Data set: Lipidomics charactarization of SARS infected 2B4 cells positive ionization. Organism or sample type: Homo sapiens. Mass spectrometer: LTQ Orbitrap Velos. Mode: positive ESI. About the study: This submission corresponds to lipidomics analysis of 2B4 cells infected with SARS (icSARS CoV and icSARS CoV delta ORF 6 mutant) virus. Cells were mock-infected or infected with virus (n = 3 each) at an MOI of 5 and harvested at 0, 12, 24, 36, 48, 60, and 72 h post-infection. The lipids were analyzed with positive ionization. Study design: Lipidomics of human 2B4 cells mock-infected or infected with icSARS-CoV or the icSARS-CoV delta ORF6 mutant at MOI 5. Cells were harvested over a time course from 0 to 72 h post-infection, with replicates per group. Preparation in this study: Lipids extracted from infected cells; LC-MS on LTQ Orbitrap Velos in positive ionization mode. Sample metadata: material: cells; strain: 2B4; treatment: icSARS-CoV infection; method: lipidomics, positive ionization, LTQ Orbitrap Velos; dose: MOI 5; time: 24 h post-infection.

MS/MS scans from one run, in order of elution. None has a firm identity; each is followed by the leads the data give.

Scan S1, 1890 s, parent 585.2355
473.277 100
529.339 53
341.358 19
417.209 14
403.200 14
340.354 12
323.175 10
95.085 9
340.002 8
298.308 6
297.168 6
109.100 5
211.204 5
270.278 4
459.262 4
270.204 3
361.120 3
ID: Low-mass fragments fit 109.100 C8H13+, 95.085 C7H11+.

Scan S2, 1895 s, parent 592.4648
104.106 100 C5H14NO+
592.466 22 C32H67NO6P+ precursor
184.072 15 C5H15NO4P+
298.308 4
ID: C32H67NO6P+; most likely C32H66NO6P as [M+H]+. No structure assigned. Class: Glycerophospholipids. Estimated probability 0.98.

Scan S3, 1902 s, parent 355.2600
285.007 100
299.197 49 C20H27O2+ loss of C4H8
187.110 33 C13H15O+ loss of C11H20O
187.074 26 C12H11O2+ loss of C12H24
243.135 16 C16H19O2+ loss of C8H16
299.163 14
147.115 13 C11H15+
271.202 12 C19H27O+ loss of C5H8O
91.057 12
337.285 10
95.085 9 C7H11+
283.166 8 C19H23O2+ loss of C5H12
97.101 6 C7H13+
163.111 6 C11H15O+ loss of C13H20O
229.120 5 C15H17O2+ loss of C9H18
345.142 5
215.139 5
269.186 5
199.147 5 C15H19+ loss of C9H16O2
225.126 5 C16H17O+ loss of C8H18O
340.229 5
119.085 5 C9H11+
175.111 5
213.125 4 C15H17O+ loss of C9H18O
266.998 4
268.978 4
227.104 4 C15H15O2+ loss of C9H20
169.099 4
161.130 4
109.100 4
337.212 4
319.223 3
161.094 3
255.173 3
145.099 3
201.125 3
ID: Ion formula probably C24H35O2+. This scan alone may not settle the call. Estimated probability 0.71.

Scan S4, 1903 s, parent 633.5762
95.085 100 C7H11+
109.100 56 C8H13+
97.100 46 C7H13+
123.116 28 C9H15+
121.100 25 C9H13+
135.116 23 C10H15+
111.116 18 C8H15+
93.069 11 C7H9+
107.085 10 C8H11+
149.131 10 C11H17+
137.131 9 C10H17+
633.572 8 C41H77O4+ precursor
293.281 7 C20H37O+
151.147 6 C11H19+
163.146 4 C12H19+
275.271 4
125.132 3
ID: Ion formula probably C41H77O4+. Estimated probability 0.81.

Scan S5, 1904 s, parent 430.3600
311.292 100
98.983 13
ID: Formula candidates: C23H48N3O4+, score 0.11.

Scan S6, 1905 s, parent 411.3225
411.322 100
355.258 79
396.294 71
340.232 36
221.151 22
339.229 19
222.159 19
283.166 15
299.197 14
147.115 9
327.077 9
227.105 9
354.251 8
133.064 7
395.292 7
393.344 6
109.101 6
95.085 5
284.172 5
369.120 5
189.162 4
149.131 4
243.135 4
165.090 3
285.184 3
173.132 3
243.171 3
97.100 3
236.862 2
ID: Ion formula probably C28H43O2+.

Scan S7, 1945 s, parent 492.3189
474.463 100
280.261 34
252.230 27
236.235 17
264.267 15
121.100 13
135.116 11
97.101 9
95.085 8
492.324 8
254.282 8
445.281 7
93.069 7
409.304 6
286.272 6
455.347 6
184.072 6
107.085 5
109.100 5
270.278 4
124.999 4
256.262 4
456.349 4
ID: Low-mass fragments fit 135.116 C10H15+, 121.100 C9H13+, 109.100 C8H13+, 107.085 C8H11+, 97.101 C7H13+, 95.085 C7H11+, 93.069 C7H9+.

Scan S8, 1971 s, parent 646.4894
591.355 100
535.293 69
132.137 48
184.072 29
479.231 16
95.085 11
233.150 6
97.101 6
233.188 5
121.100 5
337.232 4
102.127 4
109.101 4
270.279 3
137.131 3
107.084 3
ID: Low-mass fragments fit 132.137 C7H18NO+, 97.101 C7H13+, 95.085 C7H11+.

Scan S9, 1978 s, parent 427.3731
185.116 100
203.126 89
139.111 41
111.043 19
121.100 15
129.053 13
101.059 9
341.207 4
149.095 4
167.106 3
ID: Formula candidates: C26H51O4+, score 0.58. The first would be C26H50O4 as [M+H]+. If C26H51O4+: assigned ions: 203.126 C10H19O4+, 185.116 C10H17O3+, 149.095 C10H13O+, 139.111 C9H15O+, 129.053 C6H9O3+, 121.100 C9H13+, 111.043 C6H7O2+, 101.059 C5H9O2+.

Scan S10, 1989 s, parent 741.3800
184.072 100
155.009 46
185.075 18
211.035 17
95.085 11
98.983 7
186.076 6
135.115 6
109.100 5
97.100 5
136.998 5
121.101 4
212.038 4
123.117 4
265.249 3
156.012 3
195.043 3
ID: Low-mass fragments fit 135.115 C10H15+, 95.085 C7H11+. Formula candidates: C33H63N2O12P2+, score 0.09.

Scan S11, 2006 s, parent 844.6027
659.607 100
520.505 74 C34H66NO2+
502.508 67
264.214 63 C13H30NO4+
504.529 14
682.576 8
521.509 7
503.486 6
490.495 4 C33H64NO+
826.600 4 C46H84NO11+ loss of H2O
265.204 4
505.408 3
ID: Ion formula probably C46H86NO12+. This scan alone may not settle the call. Estimated probability 0.83.

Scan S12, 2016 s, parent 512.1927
204.085 100 C8H14NO5+
138.054 59 C7H8NO2+
186.074 37 C8H12NO4+
168.064 35 C8H10NO3+
126.054 12 C6H8NO2+
366.136 8 C14H24NO10+ loss of C6H10O4
144.064 6 C6H10NO3+
ID: Tentatively globo-H, CC(=O)NC1C(O)OC(CO)C(O)C1OC1OC(CO)C(O)C(O)C1OC1OC(C)C(O)C(O)C1O or a related isomer (C20H35NO15, [M+H-H2O]+). Class: Organooxygen compounds. Estimated probability 0.52.
Structure candidates for C20H35NO15 [M+H-H2O]+, most likely first: globo-H, CC(=O)NC1C(O)OC(CO)C(O)C1OC1OC(CO)C(O)C(O)C1OC1OC(C)C(O)C(O)C1O: 27%; Glycan Le-X Trisaccharide, CC(=O)NC1C(O)OC(CO)C(OC2OC(CO)C(O)C(O)C2O)C1OC1OC(C)C(O)C(O)C1O: 8%; Glycan Le-A Trisaccharide, CC(=O)NC1C(O)OC(CO)C(OC2OC(C)C(O)C(O)C2O)C1OC1OC(CO)C(O)C(O)C1O: 6%; none of these: 59%

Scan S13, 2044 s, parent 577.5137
465.251 100
95.085 63 C7H11+
577.514 54 C37H69O4+ precursor
109.100 42 C8H13+
97.100 27 C7H13+
121.100 22 C9H13+
123.116 21 C9H15+
135.116 21 C10H15+
265.250 16 C18H33O+
409.189 14
521.315 14
111.116 11 C8H15+
149.131 9 C11H17+
137.131 9 C10H17+
107.085 8 C8H11+
239.235 8 C16H31O+
93.069 7 C7H9+
247.240 6 C18H31+
163.147 5 C12H19+
151.147 5 C11H19+
298.308 4
165.163 4 C12H21+
125.131 3
ID: Ion formula probably C37H69O4+. Estimated probability 0.80.

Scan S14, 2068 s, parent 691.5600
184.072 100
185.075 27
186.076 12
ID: Ion formula probably C38H78N2O6P+. The selected precursor is its M+2 isotope peak. Estimated probability 0.69.

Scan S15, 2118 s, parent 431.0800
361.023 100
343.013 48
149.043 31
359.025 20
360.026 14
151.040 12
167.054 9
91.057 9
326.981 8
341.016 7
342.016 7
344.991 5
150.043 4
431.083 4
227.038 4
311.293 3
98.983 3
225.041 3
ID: Likely metal adduct ion. Estimated probability 0.54.

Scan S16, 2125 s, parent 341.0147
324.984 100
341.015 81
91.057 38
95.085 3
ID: Formula candidates: C14H14ClN2O2S2+, score 0.36; C10H13O11S+, score 0.20; C13H14N2O3PS2+, score 0.08.
